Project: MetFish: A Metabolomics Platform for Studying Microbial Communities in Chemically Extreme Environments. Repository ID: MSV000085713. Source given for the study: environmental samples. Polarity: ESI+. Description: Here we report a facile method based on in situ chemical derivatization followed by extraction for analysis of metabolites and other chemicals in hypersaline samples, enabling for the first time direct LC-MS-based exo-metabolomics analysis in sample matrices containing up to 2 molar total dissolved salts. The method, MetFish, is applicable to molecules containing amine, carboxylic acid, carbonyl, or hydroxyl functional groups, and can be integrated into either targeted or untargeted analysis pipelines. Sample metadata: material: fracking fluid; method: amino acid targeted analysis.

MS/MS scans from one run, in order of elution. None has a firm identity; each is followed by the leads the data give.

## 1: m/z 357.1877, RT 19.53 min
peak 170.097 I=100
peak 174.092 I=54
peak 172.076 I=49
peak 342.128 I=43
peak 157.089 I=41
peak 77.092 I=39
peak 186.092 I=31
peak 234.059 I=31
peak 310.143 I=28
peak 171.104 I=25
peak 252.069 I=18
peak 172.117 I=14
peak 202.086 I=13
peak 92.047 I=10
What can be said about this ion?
Unassigned.

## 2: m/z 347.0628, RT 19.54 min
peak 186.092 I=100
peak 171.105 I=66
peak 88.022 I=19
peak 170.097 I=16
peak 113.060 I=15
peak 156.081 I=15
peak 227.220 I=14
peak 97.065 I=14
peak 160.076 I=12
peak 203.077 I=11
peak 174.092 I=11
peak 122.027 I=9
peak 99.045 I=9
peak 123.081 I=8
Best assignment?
Low-mass fragments fit 156.081 C11H10N+, 123.081 C8H11O+, 113.060 C6H9O2+, 99.045 C5H7O2+, 97.065 C6H9O+. Ranked ion formulas (unconfirmed): C17H16ClN2O2S+ (89% of fragment height).

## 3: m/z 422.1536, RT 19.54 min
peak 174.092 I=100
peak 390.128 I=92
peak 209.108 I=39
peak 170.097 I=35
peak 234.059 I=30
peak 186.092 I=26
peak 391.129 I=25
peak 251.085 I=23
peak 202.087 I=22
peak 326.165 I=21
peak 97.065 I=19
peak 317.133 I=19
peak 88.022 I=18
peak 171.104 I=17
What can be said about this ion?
Neutral losses: CH4O to 390.128. Ranked ion formulas (unconfirmed): C23H24N3O3S+ (83% of fragment height). Top candidate: [M+H]+ of C23H23N3O3S. If C23H24N3O3S+: fragments: 390.128 C22H20N3O2S+, 317.133 C17H21N2O2S+, 251.085 C12H15N2O2S+, 234.059 C12H12NO2S+, 209.108 C14H13N2+, 202.087 C12H12NO2+, 186.092 C12H12NO+, 97.065 C6H9O+, 88.022 C3H6NS+.
